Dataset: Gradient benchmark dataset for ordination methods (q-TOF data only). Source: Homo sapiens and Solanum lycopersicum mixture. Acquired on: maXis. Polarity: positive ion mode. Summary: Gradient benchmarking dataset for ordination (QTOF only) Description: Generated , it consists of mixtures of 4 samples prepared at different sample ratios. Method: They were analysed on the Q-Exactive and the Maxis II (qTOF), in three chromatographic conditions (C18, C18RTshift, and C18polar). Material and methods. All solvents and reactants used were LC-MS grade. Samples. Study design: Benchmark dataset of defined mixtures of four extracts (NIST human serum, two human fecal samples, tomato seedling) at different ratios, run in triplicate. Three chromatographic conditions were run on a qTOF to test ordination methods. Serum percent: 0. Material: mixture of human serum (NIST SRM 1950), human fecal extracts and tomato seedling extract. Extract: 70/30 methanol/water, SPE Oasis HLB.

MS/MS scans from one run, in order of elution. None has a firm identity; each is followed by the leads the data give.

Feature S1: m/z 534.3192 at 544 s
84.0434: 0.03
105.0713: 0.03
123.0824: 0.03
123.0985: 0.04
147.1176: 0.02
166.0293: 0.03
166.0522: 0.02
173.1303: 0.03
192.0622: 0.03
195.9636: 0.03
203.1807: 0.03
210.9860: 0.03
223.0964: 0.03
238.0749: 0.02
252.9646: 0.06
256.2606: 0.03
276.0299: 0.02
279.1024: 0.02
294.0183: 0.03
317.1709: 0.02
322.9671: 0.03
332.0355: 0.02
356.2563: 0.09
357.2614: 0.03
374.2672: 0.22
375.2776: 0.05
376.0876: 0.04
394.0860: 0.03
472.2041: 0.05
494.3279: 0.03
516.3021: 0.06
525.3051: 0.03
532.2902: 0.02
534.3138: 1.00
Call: Ion formula probably C31H45NNaO5+. This ion alone may not settle the call.

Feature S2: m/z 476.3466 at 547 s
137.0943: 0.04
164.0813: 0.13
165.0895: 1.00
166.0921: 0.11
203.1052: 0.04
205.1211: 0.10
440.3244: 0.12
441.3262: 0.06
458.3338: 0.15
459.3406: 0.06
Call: Losses from the precursor: 2 H2O to 440.3244. Tentative formulas, best first: C27H46N3O4+, score 0.80. Top candidate: [M+H]+ of C27H45N3O4. If C27H46N3O4+: fragments: 458.3338 C27H44N3O3+, 440.3244 C27H42N3O2+, 205.1211 C13H17O2+, 203.1052 C13H15O2+, 165.0895 C10H13O2+, 164.0813 C8H10N3O+.

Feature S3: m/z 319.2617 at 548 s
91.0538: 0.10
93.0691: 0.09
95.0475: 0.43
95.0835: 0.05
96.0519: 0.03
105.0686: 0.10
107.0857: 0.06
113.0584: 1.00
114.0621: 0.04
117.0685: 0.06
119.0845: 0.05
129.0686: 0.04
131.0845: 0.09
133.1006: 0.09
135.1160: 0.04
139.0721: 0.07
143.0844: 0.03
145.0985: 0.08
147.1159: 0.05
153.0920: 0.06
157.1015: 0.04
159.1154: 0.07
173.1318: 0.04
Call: The ion is C21H35O2+. A better scan would help confirm this.
Peaks: 173.1318: C13H17+; 159.1154: C12H15+; 147.1159: C11H15+; 135.1160: C10H15+; 133.1006: C10H13+; 131.0845: C10H11+; 119.0845: C9H11+; 117.0685: C9H9+; 113.0584: C6H9O2+; 107.0857: C8H11+; 105.0686: C8H9+; 93.0691: C7H9+; 91.0538: C7H7+

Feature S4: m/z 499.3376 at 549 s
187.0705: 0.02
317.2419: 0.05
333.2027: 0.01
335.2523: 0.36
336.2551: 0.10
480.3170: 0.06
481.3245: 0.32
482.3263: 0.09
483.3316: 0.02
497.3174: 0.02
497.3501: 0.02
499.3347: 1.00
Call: The ion is C29H48NaO5+. A better scan would help confirm this.

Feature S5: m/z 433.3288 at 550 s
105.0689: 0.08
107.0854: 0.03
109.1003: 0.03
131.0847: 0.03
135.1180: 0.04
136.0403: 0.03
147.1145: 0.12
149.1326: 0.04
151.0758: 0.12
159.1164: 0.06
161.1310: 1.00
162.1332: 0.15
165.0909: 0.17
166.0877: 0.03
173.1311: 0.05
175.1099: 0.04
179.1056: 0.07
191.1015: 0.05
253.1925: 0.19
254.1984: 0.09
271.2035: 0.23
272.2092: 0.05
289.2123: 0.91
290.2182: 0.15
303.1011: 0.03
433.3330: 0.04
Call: Ion formula probably C27H45O4+. A better scan would help confirm this.

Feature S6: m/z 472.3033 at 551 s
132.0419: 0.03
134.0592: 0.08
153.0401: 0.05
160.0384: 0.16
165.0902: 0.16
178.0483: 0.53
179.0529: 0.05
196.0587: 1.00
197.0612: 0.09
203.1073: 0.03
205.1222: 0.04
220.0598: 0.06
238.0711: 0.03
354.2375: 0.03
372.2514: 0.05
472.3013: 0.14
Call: Ion formula probably C28H42NO5+. A better scan would help confirm this.
Peaks: 472.3013: C28H42NO5+ precursor; 372.2514: C23H34NO3+; 220.0598: C11H10NO4+; 205.1222: C13H17O2+; 196.0587: C9H10NO4+; 178.0483: C9H8NO3+; 165.0902: C10H13O2+; 160.0384: C9H6NO2+; 134.0592: C8H8NO+

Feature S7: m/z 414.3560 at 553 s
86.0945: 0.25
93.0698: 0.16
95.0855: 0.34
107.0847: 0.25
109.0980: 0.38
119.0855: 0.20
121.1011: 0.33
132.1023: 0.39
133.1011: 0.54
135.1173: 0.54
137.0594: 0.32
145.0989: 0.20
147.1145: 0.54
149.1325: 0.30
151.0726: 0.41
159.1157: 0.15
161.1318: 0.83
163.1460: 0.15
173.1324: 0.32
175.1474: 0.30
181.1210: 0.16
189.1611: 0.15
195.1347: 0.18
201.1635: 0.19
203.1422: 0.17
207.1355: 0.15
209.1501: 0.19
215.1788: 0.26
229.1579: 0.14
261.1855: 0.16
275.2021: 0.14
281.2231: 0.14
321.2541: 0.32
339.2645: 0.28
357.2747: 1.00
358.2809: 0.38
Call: Low-mass fragments fit 173.1324 C13H17+, 161.1318 C12H17+, 159.1157 C12H15+, 149.1325 C11H17+, 137.0594 C8H9O2+, 133.1011 C10H13+, 121.1011 C9H13+, 119.0855 C9H11+, 107.0847 C8H11+, 95.0855 C7H11+, 93.0698 C7H9+.

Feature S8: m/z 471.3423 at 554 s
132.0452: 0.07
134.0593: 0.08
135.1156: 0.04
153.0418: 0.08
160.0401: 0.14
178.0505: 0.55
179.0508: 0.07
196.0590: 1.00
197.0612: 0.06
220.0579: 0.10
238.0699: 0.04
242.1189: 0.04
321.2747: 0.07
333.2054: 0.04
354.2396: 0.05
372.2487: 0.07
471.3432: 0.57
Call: Ion formula probably C28H48NaO4+. A better scan would help confirm this. Much of the strong signal is not assigned to this ion.

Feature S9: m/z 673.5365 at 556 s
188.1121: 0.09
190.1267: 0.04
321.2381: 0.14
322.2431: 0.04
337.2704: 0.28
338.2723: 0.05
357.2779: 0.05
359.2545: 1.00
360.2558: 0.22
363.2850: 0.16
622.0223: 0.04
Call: Ion formula probably C42H73O6+. This ion alone may not settle the call.

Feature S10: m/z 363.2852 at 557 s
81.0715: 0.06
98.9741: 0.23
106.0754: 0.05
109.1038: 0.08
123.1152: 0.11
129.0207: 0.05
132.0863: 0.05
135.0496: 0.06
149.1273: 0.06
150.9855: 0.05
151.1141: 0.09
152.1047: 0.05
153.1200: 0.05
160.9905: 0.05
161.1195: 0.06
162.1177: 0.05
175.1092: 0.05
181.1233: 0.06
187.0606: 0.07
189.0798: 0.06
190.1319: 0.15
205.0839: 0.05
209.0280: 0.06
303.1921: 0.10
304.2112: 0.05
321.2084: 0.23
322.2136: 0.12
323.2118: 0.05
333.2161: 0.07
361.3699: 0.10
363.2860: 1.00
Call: The ion is C21H40NaO3+. This ion alone may not settle the call.

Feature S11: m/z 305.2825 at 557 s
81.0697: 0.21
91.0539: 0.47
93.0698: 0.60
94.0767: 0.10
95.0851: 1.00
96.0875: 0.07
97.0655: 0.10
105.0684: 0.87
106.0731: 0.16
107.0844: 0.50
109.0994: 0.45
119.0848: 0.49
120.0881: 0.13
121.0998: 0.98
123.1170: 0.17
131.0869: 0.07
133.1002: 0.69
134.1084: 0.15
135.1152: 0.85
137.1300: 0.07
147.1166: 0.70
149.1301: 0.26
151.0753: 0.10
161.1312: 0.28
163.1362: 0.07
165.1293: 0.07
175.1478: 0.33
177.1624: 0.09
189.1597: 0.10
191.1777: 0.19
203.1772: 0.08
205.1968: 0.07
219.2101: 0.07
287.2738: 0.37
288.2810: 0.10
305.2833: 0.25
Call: A weak lead: FA 21:2, C21H38O2, [M+H-H2O]+.
Peaks: 305.2833: C21H37O+ precursor; 288.2810: C21H36+•; 219.2101: C16H27+ loss of C5H10O; 191.1777: C14H23+; 177.1624: C13H21+; 175.1478: C13H19+; 161.1312: C12H17+; 147.1166: C11H15+; 135.1152: C10H15+; 134.1084: C10H14+•; 133.1002: C10H13+; 123.1170: C9H15+; 121.0998: C9H13+; 119.0848: C9H11+; 107.0844: C8H11+; 95.0851: C7H11+; 93.0698: C7H9+; 91.0539: C7H7+; 81.0697: C6H9+

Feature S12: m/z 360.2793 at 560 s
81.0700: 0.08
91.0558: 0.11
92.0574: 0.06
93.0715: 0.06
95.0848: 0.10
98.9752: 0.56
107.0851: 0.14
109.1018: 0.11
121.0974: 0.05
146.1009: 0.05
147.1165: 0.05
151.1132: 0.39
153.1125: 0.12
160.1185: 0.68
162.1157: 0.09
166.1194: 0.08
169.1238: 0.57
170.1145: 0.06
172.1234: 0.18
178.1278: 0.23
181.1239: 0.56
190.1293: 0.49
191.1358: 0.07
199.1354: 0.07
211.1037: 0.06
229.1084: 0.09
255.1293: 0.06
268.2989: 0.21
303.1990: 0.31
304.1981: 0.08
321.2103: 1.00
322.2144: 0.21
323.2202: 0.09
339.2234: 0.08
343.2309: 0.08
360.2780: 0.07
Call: Low-mass fragments fit 153.1125 C7H13N4+, 147.1165 C11H15+, 107.0851 C8H11+, 95.0848 C7H11+, 81.0700 C6H9+.

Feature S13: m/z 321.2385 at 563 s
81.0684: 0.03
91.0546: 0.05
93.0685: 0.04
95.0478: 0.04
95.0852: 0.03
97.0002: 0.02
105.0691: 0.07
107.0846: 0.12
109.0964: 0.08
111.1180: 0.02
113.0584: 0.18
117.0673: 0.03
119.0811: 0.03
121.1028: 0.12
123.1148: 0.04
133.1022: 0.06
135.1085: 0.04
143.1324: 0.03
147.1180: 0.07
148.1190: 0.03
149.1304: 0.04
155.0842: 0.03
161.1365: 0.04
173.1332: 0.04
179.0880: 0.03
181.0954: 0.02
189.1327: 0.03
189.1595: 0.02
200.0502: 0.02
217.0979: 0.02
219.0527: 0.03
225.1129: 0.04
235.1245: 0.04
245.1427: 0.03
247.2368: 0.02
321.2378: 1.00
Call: Ion formula probably C18H34NaO3+. A better scan would help confirm this.

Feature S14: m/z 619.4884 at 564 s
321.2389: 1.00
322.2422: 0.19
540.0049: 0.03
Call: Ion formula probably C36H68NaO6+.
Peaks: 321.2389: C18H34NaO3+

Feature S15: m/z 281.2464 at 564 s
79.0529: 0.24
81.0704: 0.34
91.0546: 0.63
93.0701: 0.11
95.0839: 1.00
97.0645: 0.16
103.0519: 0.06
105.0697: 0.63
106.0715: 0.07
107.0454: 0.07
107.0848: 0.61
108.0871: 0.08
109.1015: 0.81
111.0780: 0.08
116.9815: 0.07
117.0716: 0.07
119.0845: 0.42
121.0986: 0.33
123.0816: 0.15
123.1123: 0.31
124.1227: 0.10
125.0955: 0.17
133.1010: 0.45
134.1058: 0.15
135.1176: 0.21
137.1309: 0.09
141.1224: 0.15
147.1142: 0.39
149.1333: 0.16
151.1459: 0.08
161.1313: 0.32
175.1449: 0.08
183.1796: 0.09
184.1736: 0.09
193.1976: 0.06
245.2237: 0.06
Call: The ion is C18H33O2+. A better scan would help confirm this.
Peaks: 137.1309: C10H17+; 133.1010: C10H13+; 125.0955: C8H13O+; 119.0845: C9H11+; 109.1015: C8H13+; 107.0848: C8H11+; 105.0697: C8H9+; 97.0645: C6H9O+; 93.0701: C7H9+; 91.0546: C7H7+; 81.0704: C6H9+; 79.0529: C6H7+

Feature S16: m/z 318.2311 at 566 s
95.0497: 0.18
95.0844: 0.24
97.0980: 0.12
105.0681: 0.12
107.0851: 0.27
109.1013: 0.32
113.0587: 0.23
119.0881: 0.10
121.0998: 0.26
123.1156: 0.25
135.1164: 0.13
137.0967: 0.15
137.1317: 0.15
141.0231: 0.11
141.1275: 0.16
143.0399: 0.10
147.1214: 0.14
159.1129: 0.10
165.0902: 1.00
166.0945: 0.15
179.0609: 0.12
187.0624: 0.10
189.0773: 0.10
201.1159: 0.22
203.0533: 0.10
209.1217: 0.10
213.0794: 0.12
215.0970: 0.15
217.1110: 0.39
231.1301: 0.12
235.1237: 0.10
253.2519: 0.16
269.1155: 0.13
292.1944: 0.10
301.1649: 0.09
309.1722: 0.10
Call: Low-mass fragments fit 137.1317 C10H17+, 123.1156 C9H15+, 109.1013 C8H13+, 107.0851 C8H11+, 95.0844 C7H11+.
